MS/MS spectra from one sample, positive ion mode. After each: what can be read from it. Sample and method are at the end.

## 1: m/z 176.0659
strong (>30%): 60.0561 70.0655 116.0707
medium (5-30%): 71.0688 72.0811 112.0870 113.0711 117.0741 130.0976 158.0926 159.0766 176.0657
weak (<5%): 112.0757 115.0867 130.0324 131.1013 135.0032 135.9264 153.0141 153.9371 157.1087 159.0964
Best ion formula, uncertain: C5H10N3O4+. Possibly formed in the source. (p = 0.77). Eluted at 0.4 min.
Peak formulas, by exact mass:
  70.0655 = C4H8N+ (CH2N2O4 lost)
  72.0811 = C4H10N+ (CN2O4 lost)
  176.0657 = precursor

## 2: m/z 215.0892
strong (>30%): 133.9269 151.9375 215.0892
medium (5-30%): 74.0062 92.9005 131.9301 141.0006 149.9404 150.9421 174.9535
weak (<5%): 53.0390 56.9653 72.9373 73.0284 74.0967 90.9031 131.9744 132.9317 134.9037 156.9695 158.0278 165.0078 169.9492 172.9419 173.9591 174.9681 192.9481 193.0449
Reads as inorganic or metal-containing ion. (p = 0.80). Eluted at 0.7 min.

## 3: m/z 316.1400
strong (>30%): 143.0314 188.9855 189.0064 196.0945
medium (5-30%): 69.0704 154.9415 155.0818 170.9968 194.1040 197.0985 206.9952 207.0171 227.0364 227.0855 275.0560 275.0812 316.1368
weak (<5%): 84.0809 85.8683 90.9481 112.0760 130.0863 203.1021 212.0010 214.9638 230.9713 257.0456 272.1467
By mass alone: 155.0818 C7H11N2O2+, 69.0704 C5H9+. No confident formula. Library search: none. Eluted at 0.5 min.

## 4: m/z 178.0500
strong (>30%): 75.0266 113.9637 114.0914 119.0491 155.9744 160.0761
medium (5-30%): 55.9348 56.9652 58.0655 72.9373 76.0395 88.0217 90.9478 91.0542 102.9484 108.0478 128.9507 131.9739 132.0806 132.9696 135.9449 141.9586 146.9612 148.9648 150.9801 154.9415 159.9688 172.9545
Best ion formula, uncertain: C9H8NO3+. This ion alone may not settle the call. Some main peaks are unassigned, so the spectrum may be mixed. Eluted at 0.6 min.

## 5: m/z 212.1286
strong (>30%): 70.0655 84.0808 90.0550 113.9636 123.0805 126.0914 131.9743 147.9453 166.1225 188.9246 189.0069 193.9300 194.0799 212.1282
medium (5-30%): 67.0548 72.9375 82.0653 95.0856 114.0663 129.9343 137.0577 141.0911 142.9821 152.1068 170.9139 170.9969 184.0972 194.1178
Best ion formula, uncertain: C11H18NO3+. Eluted at 0.5 min.

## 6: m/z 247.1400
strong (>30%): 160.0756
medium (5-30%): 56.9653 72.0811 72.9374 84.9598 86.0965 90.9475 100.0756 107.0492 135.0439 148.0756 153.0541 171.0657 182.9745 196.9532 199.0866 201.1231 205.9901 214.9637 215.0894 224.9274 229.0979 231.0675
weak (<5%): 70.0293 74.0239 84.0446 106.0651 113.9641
By mass alone: 107.0492 C7H7O+, 100.0756 C5H10NO+, 86.0965 C5H12N+, 72.0811 C4H10N+. Often a marker: 86.0965 (leucine or isoleucine immonium); isomers are possible. No confident formula. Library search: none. Eluted at 0.7 min.

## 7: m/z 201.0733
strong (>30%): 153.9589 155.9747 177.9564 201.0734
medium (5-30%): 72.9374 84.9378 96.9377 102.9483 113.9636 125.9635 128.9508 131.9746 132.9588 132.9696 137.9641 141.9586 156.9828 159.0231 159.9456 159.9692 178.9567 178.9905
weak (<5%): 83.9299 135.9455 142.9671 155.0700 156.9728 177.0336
Reads as inorganic or metal-containing ion. (p = 0.80). Eluted at 0.7 min.

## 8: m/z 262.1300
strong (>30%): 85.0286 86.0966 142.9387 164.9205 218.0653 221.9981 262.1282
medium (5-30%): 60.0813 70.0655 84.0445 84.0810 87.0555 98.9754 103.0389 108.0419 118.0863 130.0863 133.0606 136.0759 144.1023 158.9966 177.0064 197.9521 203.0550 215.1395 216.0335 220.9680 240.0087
By mass alone: 144.1023 C7H14NO2+, 130.0863 C6H12NO2+, 118.0863 C5H12NO2+, 103.0389 C4H7O3+, 87.0555 C3H7N2O+, 86.0966 C5H12N+, 85.0286 C4H5O2+, 84.0810 C5H10N+, 84.0445 C4H6NO+, 70.0655 C4H8N+, 60.0813 C3H10N+. Often a marker: 86.0966 (leucine or isoleucine immonium), 85.0286 (the acylcarnitine marker), 84.0810 (lysine or pipecolate immonium); isomers are possible. No confident formula. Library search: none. Eluted at 0.4 min.

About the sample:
Sample origin: Mus musculus
Mass spectrometer: Q Exactive
This injection: strain: C57BL/6N; extract: methanol-water (4:1); method: C18 reverse phase, positive mode, Q Exactive; material: serum; treatment: sleep deprivation
Data set: ONR Primary - plasma
